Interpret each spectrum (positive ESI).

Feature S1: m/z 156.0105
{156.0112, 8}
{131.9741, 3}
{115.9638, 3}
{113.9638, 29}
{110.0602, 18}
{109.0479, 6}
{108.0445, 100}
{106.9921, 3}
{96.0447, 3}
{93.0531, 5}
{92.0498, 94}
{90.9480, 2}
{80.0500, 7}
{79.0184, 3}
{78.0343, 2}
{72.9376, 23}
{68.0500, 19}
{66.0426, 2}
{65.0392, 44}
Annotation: Precursor loses C3H6 to 113.9638. Fragments with one fitting formula: 108.0445 C6H6NO+, 92.0498 C6H6N+, 80.0500 C5H6N+. No confident formula. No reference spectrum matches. Eluted at 2.2 min.

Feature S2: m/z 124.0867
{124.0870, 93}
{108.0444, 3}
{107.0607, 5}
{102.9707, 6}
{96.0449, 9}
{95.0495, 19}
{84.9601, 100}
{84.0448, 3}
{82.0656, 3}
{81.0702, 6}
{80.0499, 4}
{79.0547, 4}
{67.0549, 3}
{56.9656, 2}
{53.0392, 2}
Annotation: Tentative composition C6H10N3+. Some main peaks are unassigned, so the spectrum may be mixed. Eluted at 2.2 min.

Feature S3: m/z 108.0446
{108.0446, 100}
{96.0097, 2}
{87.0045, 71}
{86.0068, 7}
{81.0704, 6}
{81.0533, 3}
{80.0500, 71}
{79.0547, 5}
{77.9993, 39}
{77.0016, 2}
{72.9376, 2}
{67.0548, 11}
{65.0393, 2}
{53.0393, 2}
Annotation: Tentative composition C6H6NO+. Possibly formed in the source. Eluted at 2.2 min.

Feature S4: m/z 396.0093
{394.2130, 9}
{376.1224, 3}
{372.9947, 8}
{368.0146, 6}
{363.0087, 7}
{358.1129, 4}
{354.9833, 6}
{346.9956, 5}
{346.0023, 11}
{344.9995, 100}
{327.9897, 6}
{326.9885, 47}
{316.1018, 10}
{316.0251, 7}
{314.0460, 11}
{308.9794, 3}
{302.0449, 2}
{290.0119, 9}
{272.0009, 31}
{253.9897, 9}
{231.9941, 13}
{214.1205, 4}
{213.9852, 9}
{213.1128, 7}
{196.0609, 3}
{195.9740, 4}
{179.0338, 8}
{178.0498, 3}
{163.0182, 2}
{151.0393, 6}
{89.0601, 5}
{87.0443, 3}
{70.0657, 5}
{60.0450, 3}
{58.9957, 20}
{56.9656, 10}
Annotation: Reads as metal adduct ion. Eluted at 2.2 min.

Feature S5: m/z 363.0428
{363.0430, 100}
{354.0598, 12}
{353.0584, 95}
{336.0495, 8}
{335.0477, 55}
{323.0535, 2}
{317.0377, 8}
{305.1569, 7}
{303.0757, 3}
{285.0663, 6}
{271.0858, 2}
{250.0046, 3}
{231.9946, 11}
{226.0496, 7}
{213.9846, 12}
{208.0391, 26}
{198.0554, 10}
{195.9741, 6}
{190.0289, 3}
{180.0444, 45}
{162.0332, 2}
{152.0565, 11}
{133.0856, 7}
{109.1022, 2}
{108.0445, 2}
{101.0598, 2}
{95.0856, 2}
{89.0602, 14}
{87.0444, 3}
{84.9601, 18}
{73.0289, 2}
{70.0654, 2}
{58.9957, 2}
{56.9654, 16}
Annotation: Precursor loses CO to 335.0477. Fragments with one fitting formula: 133.0856 C6H13O3+, 89.0602 C4H9O2+. No confident formula. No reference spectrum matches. Eluted at 2.3 min.

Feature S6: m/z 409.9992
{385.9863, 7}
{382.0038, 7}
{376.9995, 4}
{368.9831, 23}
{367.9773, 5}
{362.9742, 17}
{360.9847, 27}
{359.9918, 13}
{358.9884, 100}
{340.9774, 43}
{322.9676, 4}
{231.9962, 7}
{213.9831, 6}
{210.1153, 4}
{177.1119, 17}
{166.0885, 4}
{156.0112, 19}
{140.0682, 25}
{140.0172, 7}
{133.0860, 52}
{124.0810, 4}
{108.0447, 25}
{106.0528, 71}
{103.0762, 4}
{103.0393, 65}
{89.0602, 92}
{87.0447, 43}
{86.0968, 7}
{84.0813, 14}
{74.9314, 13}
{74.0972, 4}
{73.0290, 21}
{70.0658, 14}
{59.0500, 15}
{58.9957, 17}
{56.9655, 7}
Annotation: Fragments with one fitting formula: 133.0860 C6H13O3+, 108.0447 C6H6NO+, 103.0393 C4H7O3+, 89.0602 C4H9O2+, 86.0968 C5H12N+. Often a marker: 133.0860 (polyethylene glycol unit), 89.0602 (polyethylene glycol unit); isomers are possible. No confident formula. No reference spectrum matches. Eluted at 2.3 min.

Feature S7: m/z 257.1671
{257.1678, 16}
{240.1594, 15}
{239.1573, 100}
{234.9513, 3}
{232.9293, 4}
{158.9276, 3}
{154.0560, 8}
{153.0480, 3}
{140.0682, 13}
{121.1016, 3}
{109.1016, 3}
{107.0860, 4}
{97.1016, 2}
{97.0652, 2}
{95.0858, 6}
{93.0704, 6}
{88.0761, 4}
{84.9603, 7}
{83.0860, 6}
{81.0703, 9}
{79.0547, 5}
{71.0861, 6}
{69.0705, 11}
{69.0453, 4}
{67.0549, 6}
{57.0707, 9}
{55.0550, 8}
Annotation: Precursor loses H2O to 239.1573. Fragments with one fitting formula: 95.0858 C7H11+, 83.0860 C6H11+, 81.0703 C6H9+. No confident formula. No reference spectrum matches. Eluted at 2.3 min.

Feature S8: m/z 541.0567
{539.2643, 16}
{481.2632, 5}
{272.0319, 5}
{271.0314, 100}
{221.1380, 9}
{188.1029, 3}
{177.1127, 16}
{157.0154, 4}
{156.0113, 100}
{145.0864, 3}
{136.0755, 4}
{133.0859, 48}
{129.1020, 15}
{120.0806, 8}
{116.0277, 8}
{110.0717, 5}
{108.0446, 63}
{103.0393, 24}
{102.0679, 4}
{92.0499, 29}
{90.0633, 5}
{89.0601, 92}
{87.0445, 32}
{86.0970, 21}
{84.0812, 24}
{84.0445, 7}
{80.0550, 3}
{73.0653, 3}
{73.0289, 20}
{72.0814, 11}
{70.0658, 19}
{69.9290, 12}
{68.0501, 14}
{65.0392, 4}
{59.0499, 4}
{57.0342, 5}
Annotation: Possibly a dimer of the ion at 271.0314. Fragments with one fitting formula: 133.0859 C6H13O3+, 129.1020 C6H13N2O+, 120.0806 C8H10N+, 110.0717 C5H8N3+, 108.0446 C6H6NO+, 103.0393 C4H7O3+, 92.0499 C6H6N+, 89.0601 C4H9O2+, 87.0445 C4H7O2+, 84.0812 C5H10N+, 84.0445 C4H6NO+, 73.0289 C3H5O2+. Often a marker: 133.0859 (polyethylene glycol unit), 89.0601 (polyethylene glycol unit), 84.0812 (lysine or pipecolate immonium); isomers are possible. No confident formula. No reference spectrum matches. Eluted at 2.4 min.

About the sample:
Organism: Mus musculus
Mass spectrometer: Q Exactive
Study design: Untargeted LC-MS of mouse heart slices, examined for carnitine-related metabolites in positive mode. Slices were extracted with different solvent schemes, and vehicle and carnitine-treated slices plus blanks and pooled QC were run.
Run type: standard
Method: C8 column, positive mode, Q Exactive
Study: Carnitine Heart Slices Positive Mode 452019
